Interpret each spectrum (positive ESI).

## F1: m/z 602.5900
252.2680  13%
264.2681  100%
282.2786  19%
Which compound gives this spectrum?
Reads as inorganic or metal-containing ion. A better scan would help confirm this. Estimated probability 0.78. tR 62.3 min.

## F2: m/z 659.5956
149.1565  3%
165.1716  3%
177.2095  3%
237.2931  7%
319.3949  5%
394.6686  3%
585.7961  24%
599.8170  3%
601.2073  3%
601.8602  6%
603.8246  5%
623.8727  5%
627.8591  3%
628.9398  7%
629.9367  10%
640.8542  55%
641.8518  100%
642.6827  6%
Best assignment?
Reads as inorganic or metal-containing ion. Estimated probability 0.65. tR 62.4 min.

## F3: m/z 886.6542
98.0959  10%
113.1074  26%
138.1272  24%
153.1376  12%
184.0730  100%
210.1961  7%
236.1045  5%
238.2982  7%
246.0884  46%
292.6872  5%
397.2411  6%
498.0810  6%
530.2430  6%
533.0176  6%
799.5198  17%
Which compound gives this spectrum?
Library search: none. No formula scored well. Fragments with one fitting formula: 153.1376 C9H17N2+, 138.1272 C9H16N+, 113.1074 C6H13N2+, 98.0959 C6H12N+. tR 62.4 min.

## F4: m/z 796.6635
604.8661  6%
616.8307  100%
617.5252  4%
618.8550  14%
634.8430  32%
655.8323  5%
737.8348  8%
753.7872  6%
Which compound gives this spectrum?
Ion formula C47H90NO8+; adduct and structure open. A better scan would help confirm this. Some main peaks are unassigned, so the spectrum may be mixed. tR 62.5 min.

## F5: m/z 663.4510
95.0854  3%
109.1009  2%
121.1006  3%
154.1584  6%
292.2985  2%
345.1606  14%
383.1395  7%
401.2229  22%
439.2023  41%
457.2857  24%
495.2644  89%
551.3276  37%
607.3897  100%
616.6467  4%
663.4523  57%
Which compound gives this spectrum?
[M+H]+ of C42H63O4P, probably Tris(2,4-di-tert-butylphenyl)phosphate, CC(C)(C)c1ccc(OP(=O)(Oc2ccc(C(C)(C)C)cc2C(C)(C)C)Oc2ccc(C(C)(C)C)cc2C(C)(C)C)c(C(C)(C)C)c1. Likely class: Organic phosphoric acids and derivatives. Estimated probability 0.76. tR 62.6 min.
Annotated peaks: 345.1606 C20H26O3P+ | 383.1395 C22H24O4P+ | 401.2229 C24H34O3P+ | 439.2023 C26H32O4P+ | 457.2857 C28H42O3P+ | 495.2644 C30H40O4P+ | 551.3276 C34H48O4P+ | 607.3897 C38H56O4P+ loss of C4H8 | 663.4523 precursor
Ranked candidates for C42H63O4P [M+H]+: Tris(2,4-di-tert-butylphenyl)phosphate, CC(C)(C)c1ccc(OP(=O)(Oc2ccc(C(C)(C)C)cc2C(C)(C)C)Oc2ccc(C(C)(C)C)cc2C(C)(C)C)c(C(C)(C)C)c1 76% | tris(3,5-ditert-butylphenyl) phosphate, CC(C)(C)c1cc(OP(=O)(Oc2cc(C(C)(C)C)cc(C(C)(C)C)c2)Oc2cc(C(C)(C)C)cc(C(C)(C)C)c2)cc(C(C)(C)C)c1 4% | something else 20%

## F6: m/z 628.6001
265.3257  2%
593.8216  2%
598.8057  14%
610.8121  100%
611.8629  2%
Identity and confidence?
Reads as inorganic or metal-containing ion. A better scan would help confirm this. Estimated probability 0.75. tR 62.7 min.

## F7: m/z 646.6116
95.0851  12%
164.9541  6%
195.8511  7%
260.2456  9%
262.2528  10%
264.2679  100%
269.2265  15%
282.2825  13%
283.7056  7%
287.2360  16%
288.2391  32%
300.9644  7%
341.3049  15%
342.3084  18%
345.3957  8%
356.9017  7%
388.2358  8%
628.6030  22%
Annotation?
Likely formula C42H79NO3 ([M+H]+, ion C42H80NO3+). Likely class: Sphingolipids. Estimated probability 0.86. tR 62.7 min.
Annotated peaks: 95.0851 C7H11+ | 262.2528 C18H32N+ | 264.2679 C18H34N+ | 269.2265 C20H29+ | 287.2360 C20H31O+ | 341.3049 C21H41O3+ | 628.6030 C42H78NO2+ loss of H2O

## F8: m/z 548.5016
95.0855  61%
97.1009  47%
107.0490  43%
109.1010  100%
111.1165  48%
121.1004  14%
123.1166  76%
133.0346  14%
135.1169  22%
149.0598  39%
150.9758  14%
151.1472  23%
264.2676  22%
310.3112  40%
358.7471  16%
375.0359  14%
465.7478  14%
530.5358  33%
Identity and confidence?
Ion formula probably C35H66NO3+. Estimated probability 0.77. tR 62.8 min.
Annotated peaks: 95.0855 C7H11+ | 97.1009 C7H13+ | 107.0490 C7H7O+ | 109.1010 C8H13+ | 111.1165 C8H15+ | 121.1004 C9H13+ | 123.1166 C9H15+ | 135.1169 C10H15+ | 149.0598 C9H9O2+ | 151.1472 C11H19+ | 264.2676 C18H34N+

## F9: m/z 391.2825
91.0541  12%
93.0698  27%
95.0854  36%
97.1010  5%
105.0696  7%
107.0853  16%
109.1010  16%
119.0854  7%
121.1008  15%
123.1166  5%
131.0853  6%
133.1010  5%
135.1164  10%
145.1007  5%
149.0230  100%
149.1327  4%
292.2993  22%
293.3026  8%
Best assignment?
Likely formula C24H38O4 ([M+H]+, ion C24H39O4+). Estimated probability 0.75. tR 62.8 min.
Annotated peaks: 91.0541 C7H7+ | 93.0698 C7H9+ | 95.0854 C7H11+ | 97.1010 C7H13+ | 105.0696 C8H9+ | 107.0853 C8H11+ | 109.1010 C8H13+ | 119.0854 C9H11+ | 121.1008 C9H13+ | 123.1166 C9H15+ | 131.0853 C10H11+ | 133.1010 C10H13+ | 135.1164 C10H15+ | 145.1007 C11H13+ | 149.0230 C8H5O3+

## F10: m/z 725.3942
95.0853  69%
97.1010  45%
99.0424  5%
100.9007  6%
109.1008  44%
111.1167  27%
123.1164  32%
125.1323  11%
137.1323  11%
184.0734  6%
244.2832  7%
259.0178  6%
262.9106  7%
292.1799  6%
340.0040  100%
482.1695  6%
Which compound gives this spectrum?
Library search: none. No formula scored well. Fragments with one fitting formula: 137.1323 C10H17+, 125.1323 C9H17+, 123.1164 C9H15+, 111.1167 C8H15+, 109.1008 C8H13+, 97.1010 C7H13+, 95.0853 C7H11+. tR 62.8 min.

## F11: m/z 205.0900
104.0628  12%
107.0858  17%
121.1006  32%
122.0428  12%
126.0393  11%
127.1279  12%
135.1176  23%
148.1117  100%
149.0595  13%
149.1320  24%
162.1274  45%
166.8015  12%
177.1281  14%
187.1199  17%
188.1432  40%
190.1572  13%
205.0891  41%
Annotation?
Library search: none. No formula scored well. tR 62.9 min.

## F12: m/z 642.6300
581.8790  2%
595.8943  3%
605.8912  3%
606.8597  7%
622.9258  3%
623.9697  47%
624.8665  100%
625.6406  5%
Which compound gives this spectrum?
Reads as inorganic or metal-containing ion. Estimated probability 0.65. tR 63.2 min.

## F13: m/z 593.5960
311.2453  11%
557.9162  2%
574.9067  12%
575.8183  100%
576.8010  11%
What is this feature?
Reads as inorganic or metal-containing ion. Estimated probability 0.65. tR 63.3 min.

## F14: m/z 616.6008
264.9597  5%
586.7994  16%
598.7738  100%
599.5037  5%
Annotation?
Ion formula C41H78NO2+; adduct and structure open. A better scan would help confirm this. Some main peaks are unassigned, so the spectrum may be mixed. tR 63.3 min.

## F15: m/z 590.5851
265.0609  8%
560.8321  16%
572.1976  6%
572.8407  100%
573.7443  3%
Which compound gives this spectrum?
Ion formula C39H76NO2+; adduct and structure open. A better scan would help confirm this. Some main peaks are unassigned, so the spectrum may be mixed. tR 63.4 min.

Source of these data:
Organism: Homo sapiens
Mass spectrometer: LTQ Orbitrap Velos
Method: lipidomics LC-MS/MS positive mode, HSS T3 column, LTQ Orbitrap Velos
Treatment: icMERS-CoV infection
Material: primary human airway epithelial cells
Time: 36 h
Data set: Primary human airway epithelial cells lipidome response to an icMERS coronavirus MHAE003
